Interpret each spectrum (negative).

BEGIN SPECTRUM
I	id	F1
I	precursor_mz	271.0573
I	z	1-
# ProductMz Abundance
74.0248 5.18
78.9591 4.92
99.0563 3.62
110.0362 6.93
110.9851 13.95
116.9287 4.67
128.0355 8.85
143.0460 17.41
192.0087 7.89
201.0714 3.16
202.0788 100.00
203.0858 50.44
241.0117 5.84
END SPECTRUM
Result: Tentative composition C10H11N2O7-. This scan alone may not settle the call. Some main peaks are unassigned, so the spectrum may be mixed. Observed at 5.2 min. Collision energy 30.

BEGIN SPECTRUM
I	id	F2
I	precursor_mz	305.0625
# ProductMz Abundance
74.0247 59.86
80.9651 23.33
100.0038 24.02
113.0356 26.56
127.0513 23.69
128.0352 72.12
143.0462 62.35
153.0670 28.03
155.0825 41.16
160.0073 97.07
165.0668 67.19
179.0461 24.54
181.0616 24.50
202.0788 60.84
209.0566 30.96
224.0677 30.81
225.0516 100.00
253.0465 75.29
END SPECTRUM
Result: By mass alone: 143.0462 C5H7N2O3-, 128.0352 C5H6NO3-, 127.0513 C5H7N2O2-, 113.0356 C4H5N2O2-, 100.0038 C3H2NO3-, 74.0247 C2H4NO2-. Often a marker: 74.0247 (glycinate); isomers are possible. Formula: undetermined. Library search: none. The spectrum may be mixed. Observed at 5.2 min. Collision energy 30.

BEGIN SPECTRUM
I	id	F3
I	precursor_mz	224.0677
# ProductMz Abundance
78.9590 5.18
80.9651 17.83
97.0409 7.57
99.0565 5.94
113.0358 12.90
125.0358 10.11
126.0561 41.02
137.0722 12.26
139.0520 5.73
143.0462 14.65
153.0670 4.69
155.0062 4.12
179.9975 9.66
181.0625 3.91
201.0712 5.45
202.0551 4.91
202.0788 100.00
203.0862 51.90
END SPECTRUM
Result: Tentative composition C9H10N3O4-. Observed at 5.2 min. Collision energy 30.

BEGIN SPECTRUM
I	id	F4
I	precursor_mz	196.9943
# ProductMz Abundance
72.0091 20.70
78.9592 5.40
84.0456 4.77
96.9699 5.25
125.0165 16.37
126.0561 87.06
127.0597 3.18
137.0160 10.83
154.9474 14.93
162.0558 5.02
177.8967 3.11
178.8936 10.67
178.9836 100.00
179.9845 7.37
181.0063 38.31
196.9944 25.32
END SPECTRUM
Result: Neutral losses: H2O to 178.9836. Formula: undetermined. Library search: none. The spectrum may be mixed. Observed at 5.2 min. Collision energy 30.

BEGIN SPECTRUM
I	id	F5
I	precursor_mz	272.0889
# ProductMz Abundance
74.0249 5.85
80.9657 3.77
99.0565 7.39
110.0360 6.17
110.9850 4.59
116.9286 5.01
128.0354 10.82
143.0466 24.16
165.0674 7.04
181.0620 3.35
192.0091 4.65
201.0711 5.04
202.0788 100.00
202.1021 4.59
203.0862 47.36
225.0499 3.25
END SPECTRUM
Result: Tentative composition C10H14N3O6-. The call may need more than this one scan. Some main peaks are unassigned, so the spectrum may be mixed. Observed at 5.2 min. Collision energy 30.

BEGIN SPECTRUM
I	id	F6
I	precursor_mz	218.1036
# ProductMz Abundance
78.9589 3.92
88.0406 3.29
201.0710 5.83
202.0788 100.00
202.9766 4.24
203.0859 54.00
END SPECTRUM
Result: The ion is C9H16NO5-. This scan alone may not settle the call. Some main peaks are unassigned, so the spectrum may be mixed. The spectrum may be mixed. Observed at 5.2 min. Collision energy 30.

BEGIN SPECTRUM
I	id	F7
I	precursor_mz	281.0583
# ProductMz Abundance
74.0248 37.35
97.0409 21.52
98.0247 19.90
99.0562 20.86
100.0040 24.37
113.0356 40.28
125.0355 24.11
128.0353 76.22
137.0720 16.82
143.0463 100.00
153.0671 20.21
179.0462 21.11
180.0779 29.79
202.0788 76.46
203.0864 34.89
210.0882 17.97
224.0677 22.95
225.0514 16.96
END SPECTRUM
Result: Reads as multiply charged ion. This ion alone may not settle the call. (p = 0.90) The spectrum may be mixed. Observed at 5.2 min. Collision energy 30.

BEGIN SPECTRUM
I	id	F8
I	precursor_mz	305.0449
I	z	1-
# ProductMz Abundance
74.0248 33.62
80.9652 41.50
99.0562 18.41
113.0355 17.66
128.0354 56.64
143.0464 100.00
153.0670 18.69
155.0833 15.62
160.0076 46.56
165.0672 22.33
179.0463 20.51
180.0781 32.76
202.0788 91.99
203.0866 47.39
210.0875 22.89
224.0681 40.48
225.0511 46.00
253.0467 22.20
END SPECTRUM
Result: By mass alone: 153.0670 C7H9N2O2-, 143.0464 C5H7N2O3-, 128.0354 C5H6NO3-, 113.0355 C4H5N2O2-, 99.0562 C4H7N2O-, 74.0248 C2H4NO2-. Often a marker: 74.0248 (glycinate); isomers are possible. Formula: undetermined. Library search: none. Observed at 5.1 min. Collision energy 30.

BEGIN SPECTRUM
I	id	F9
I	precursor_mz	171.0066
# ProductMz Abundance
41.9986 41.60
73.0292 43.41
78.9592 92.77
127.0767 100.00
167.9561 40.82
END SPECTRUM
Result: C3H8O6P-; most likely C3H9O6P as [M-H]-. No structure assigned. The spectrum may be mixed. Observed at 5.1 min. Collision energy 30.

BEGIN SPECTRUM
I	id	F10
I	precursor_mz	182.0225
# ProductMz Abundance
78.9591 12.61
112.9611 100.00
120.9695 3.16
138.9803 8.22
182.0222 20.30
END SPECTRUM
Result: C4H9NO5P-; most likely C4H10NO5P as [M-H]-. No structure assigned. Some main peaks are unassigned, so the spectrum may be mixed. Observed at 5.2 min. Collision energy 30.

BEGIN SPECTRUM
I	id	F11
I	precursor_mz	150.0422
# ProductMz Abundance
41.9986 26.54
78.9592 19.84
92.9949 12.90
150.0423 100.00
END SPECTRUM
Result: The ion is C5H4N5O-. The spectrum may be mixed. Observed at 5.2 min. Collision energy 30.

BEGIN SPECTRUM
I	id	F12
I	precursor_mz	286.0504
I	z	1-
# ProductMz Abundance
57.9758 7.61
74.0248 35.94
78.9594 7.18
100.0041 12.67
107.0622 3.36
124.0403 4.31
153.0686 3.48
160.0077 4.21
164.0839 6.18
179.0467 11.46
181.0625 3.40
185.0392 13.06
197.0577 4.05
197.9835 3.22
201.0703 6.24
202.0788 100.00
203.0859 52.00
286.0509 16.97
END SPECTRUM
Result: By mass alone: 100.0041 C3H2NO3-, 74.0248 C2H4NO2-. Often a marker: 74.0248 (glycinate); isomers are possible. Formula: undetermined. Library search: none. Observed at 5.2 min. Collision energy 30.

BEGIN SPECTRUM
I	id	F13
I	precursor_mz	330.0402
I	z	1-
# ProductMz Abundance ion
57.9756 100.00 CNS-
74.0247 5.41 C2H4NO2-
96.9601 5.21 HO4S-
100.0039 6.14 C3H2NO3-
127.0517 5.55 C5H7N2O2-
128.0350 13.67 C5H6NO3-
143.0463 25.71 C5H7N2O3-
152.0356 5.53 C7H6NO3-
155.0827 10.46
165.0668 28.08 C8H9N2O2-
179.0464 8.80 C8H7N2O3-
181.0620 17.24 C8H9N2O3-
191.0463 7.14 C9H7N2O3-
202.0788 91.94
203.0860 47.34
209.0561 13.89 C9H9N2O4-
225.0520 35.74 C9H9N2O5-
253.0466 24.95 C10H9N2O6- loss of CH3NOS
END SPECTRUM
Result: C11H12N3O7S-; most likely C11H13N3O7S as [M-H]-. No structure assigned. (p = 0.90). Observed at 5.2 min. Collision energy 30.

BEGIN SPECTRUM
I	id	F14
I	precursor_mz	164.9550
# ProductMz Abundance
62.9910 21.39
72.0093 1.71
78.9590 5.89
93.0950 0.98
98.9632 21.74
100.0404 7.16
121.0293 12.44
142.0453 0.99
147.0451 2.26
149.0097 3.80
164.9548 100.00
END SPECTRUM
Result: Formula: undetermined. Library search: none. Observed at 5.1 min. Collision energy 30.

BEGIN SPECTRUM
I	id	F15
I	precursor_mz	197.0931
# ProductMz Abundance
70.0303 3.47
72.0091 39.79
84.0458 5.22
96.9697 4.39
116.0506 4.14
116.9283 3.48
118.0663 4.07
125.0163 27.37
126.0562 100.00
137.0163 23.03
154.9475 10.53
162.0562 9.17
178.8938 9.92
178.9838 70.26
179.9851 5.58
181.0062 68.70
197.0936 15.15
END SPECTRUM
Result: By mass alone: 126.0562 C6H8NO2-, 84.0458 C4H6NO-, 72.0091 C2H2NO2-. Formula: undetermined. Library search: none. The spectrum may be mixed. Observed at 5.2 min. Collision energy 30.

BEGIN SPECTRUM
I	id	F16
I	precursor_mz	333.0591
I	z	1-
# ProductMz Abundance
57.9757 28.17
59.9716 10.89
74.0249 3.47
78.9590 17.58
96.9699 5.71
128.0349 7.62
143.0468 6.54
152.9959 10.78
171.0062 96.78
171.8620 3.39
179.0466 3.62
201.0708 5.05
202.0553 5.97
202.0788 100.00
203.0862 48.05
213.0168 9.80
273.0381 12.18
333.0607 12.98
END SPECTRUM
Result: Neutral losses: C2H4O2 to 273.0381, C6H10O5 to 171.0062, C6H12O6 to 152.9959. By mass alone: 128.0349 C5H6NO3-. Formula: undetermined. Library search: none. Observed at 5.2 min. Collision energy 30.

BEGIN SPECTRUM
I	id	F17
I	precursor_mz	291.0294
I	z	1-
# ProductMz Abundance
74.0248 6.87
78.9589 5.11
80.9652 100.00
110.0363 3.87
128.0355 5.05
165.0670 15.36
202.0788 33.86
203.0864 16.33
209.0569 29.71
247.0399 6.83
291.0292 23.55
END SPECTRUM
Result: By mass alone: 128.0355 C5H6NO3-, 74.0248 C2H4NO2-. Formula: undetermined. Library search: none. Observed at 5.2 min. Collision energy 30.

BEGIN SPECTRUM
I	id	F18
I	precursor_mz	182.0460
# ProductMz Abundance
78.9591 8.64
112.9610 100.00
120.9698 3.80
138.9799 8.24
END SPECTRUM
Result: Tentative composition C8H8NO4-. This ion alone may not settle the call. Some main peaks are unassigned, so the spectrum may be mixed. The spectrum may be mixed. Observed at 5.2 min. Collision energy 30.

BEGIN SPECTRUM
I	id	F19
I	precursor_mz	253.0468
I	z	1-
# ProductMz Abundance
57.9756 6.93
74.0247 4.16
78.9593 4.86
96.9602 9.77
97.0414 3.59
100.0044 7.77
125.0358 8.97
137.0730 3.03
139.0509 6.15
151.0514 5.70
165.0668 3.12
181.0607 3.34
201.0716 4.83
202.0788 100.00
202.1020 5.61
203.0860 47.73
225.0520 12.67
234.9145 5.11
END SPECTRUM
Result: Tentative composition C10H9N2O6-. The call may need more than this one scan. Some main peaks are unassigned, so the spectrum may be mixed. Observed at 5.2 min. Collision energy 30.

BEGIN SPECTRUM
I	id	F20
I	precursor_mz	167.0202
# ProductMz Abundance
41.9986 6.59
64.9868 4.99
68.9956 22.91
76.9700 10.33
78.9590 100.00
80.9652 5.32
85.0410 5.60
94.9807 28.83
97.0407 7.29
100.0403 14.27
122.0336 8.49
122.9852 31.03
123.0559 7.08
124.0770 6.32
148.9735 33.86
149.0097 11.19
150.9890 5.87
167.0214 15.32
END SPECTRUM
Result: Reads as inorganic or metal-containing ion. (p = 0.80) The spectrum may be mixed. Observed at 5.2 min. Collision energy 30.

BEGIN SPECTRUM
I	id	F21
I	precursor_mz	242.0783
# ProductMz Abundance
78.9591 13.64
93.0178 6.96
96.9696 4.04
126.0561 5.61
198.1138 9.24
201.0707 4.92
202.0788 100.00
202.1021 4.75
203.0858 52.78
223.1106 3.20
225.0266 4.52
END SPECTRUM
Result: Tentative composition C9H12N3O5-. This scan alone may not settle the call. Some main peaks are unassigned, so the spectrum may be mixed. The spectrum may be mixed. Observed at 5.2 min. Collision energy 30.

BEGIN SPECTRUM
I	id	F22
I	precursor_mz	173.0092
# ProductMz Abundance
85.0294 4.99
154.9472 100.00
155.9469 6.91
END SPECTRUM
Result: The ion is C6H5O6-. This scan alone may not settle the call. Some main peaks are unassigned, so the spectrum may be mixed. The spectrum may be mixed. Observed at 5.2 min. Collision energy 30.

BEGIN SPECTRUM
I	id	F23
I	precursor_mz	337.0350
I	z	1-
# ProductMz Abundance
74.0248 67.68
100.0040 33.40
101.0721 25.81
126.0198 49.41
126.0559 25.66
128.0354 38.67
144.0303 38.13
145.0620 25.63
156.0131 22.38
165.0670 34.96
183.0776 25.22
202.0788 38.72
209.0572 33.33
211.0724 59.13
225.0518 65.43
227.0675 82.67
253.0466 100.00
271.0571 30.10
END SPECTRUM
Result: Tentative formulas, best first: C10H13N2O9S- 0.79. If C10H13N2O9S-: peaks explained: 271.0571 C10H11N2O7-, 253.0466 C10H9N2O6-, 227.0675 C9H11N2O5-, 225.0518 C9H9N2O5-, 211.0724 C9H11N2O4-, 209.0572 C9H9N2O4-, 183.0776 C8H11N2O3-, 165.0670 C8H9N2O2-, 156.0131 C6H6NO2S-, 145.0620 C5H9N2O3-, 144.0303 C5H6NO4-, 128.0354 C5H6NO3-, 126.0559 C6H8NO2-, 126.0198 C5H4NO3-, 101.0721 C4H9N2O-, 100.0040 C3H2NO3-, 74.0248 C2H4NO2-. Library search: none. Observed at 5.2 min. Collision energy 30.

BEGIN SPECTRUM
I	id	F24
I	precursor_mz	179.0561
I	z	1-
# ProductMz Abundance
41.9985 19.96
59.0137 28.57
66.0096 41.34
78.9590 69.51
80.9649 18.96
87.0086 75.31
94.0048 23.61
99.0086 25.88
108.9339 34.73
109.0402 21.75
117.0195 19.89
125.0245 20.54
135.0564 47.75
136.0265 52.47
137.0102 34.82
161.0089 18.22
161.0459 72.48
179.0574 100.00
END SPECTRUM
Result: C6H11O6-; most likely C6H12O6 as [M-H]-. No structure assigned. The spectrum may be mixed. Observed at 5.2 min. Collision energy 30.

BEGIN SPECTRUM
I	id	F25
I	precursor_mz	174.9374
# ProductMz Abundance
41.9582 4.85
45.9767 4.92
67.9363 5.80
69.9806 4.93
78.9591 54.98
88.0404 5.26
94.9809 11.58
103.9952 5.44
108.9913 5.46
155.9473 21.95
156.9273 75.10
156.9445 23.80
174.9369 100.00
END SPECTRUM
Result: Reads as inorganic or metal-containing ion. (p = 0.80). Observed at 5.2 min. Collision energy 30.

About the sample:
Acquired on: Thermo Orbitrap Exploris 120
Run type: pooled QC
Sample: chromatography: HILIC; ACQUITY UPLC BEH Amide (150 x 2.1 mm, 1.7 μm); material: Tumor cells
Study: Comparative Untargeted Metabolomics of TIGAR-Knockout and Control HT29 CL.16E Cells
